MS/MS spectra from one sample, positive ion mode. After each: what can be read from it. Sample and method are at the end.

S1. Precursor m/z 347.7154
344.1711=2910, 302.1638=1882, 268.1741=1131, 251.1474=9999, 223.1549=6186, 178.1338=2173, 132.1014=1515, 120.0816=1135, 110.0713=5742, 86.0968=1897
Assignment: Small ions: 110.0713 C5H8N3+, 86.0968 C5H12N+. Commonly read as 110.0713 (histidine immonium), 86.0968 (leucine or isoleucine immonium), though other structures fit. No confident formula. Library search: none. Retention 229 s.

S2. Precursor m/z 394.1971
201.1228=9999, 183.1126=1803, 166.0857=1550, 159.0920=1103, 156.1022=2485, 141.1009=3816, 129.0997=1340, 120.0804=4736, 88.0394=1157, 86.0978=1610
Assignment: Tentatively Asp-Leu-Phe, CC(C)CC(NC(=O)C(N)CC(=O)O)C(=O)NC(Cc1ccccc1)C(=O)O or a related isomer (C19H27N3O6, [M+H]+). Class: Polypeptides. Retention 229 s.
Peaks: 88.0394 C3H6NO2+; 120.0804 C8H10N+; 156.1022 C8H14NO2+; 159.0920 C10H11N2+; 166.0857 C9H12NO2+; 183.1126 C9H15N2O2+; 201.1228 C9H17N2O3+
Chance of each structure for C19H27N3O6 [M+H]+: 24% Asp-Leu-Phe, CC(C)CC(NC(=O)C(N)CC(=O)O)C(=O)NC(Cc1ccccc1)C(=O)O; 9% Asp-Ile-Phe, CCC(C)C(NC(=O)C(N)CC(=O)O)C(=O)NC(Cc1ccccc1)C(=O)O; 67% not listed

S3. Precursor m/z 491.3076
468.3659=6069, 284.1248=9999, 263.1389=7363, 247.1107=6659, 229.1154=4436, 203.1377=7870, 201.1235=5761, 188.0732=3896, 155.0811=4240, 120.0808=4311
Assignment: Small ions: 155.0811 C7H11N2O2+, 120.0808 C8H10N+. Commonly read as 120.0808 (phenylalanine immonium), though other structures fit. No confident formula. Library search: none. Retention 230 s.

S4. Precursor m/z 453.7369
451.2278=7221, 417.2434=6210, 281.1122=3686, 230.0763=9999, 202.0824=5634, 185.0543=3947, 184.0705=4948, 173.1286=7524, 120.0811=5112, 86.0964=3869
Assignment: Small ions: 173.1286 C8H17N2O2+, 120.0811 C8H10N+, 86.0964 C5H12N+. Commonly read as 120.0811 (phenylalanine immonium), though other structures fit. No confident formula. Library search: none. Retention 233 s.

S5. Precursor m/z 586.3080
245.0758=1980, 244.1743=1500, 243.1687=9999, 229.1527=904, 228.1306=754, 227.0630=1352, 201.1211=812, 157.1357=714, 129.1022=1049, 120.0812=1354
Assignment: Tentative composition C26H44N5O10+. Retention 233 s.
Peaks: 120.0812 C8H10N+; 129.1022 C6H13N2O+; 228.1306 C5H18N5O5+; 245.0758 C9H13N2O6+

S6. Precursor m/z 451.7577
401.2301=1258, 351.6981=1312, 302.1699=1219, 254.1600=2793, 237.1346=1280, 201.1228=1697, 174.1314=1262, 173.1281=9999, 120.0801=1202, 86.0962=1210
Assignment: Small ions: 173.1281 C8H17N2O2+, 120.0801 C8H10N+, 86.0962 C5H12N+. No confident formula. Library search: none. Retention 235 s.

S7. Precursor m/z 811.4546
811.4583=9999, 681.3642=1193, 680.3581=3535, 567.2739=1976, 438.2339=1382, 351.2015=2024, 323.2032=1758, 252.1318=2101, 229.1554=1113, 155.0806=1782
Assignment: Tentative composition C37H63N8O12+. Retention 239 s.
Peaks: 155.0806 C7H11N2O2+; 323.2032 C11H27N6O5+; 680.3581 C31H50N7O10+; 811.4583 C37H63N8O12+ (precursor)

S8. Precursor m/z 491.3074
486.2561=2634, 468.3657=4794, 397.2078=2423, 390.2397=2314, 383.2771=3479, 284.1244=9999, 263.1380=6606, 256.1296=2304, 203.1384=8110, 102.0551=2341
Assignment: Small ions: 102.0551 C4H8NO2+. No confident formula. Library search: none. Retention 240 s.

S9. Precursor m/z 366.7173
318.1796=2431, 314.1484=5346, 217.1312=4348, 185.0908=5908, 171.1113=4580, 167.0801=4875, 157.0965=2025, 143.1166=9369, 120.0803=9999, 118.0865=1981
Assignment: Small ions: 120.0803 C8H10N+, 118.0865 C5H12NO2+. Commonly read as 120.0803 (phenylalanine immonium), though other structures fit. No confident formula. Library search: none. Retention 255 s.

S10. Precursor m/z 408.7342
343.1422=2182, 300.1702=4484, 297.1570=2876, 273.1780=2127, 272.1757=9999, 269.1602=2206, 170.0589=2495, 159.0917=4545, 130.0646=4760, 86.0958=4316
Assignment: Small ions: 159.0917 C10H11N2+, 130.0646 C9H8N+, 86.0958 C5H12N+. Commonly read as 159.0917 (tryptophan immonium), 130.0646 (indole methylene), though other structures fit. No confident formula. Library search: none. Retention 257 s.

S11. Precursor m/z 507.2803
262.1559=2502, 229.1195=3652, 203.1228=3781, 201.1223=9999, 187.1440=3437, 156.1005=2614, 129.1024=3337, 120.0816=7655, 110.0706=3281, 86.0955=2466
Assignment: Tentative composition C25H39N4O7+. Retention 260 s.

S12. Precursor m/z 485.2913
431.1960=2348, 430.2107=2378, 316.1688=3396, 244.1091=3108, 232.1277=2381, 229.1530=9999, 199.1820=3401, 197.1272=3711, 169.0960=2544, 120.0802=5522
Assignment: Small ions: 120.0802 C8H10N+. Commonly read as 120.0802 (phenylalanine immonium), though other structures fit. No confident formula. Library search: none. Retention 267 s.

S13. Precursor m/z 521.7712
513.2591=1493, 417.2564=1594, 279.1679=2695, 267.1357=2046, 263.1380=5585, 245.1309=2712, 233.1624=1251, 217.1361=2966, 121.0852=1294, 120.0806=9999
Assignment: Small ions: 120.0806 C8H10N+. Commonly read as 120.0806 (phenylalanine immonium), though other structures fit. No confident formula. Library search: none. Retention 273 s.

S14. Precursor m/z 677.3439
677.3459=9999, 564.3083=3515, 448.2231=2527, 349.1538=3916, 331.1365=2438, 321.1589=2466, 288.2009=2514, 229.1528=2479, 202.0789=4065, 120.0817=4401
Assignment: No confident formula. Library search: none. Retention 275 s.

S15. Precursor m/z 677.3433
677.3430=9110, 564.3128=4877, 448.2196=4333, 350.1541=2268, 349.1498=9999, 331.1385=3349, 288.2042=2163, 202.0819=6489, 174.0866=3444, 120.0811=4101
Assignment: Small ions: 174.0866 C6H12N3O3+, 120.0811 C8H10N+. Commonly read as 120.0811 (phenylalanine immonium), though other structures fit. No confident formula. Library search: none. Retention 276 s.

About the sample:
Organism: Homo sapiens
MS platform: maXis
Method: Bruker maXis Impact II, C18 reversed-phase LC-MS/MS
Material: sputum
Extract: ethyl acetate and methanol
Clinical group: cystic fibrosis
Data set: Longitudinal CF Sputum Samples
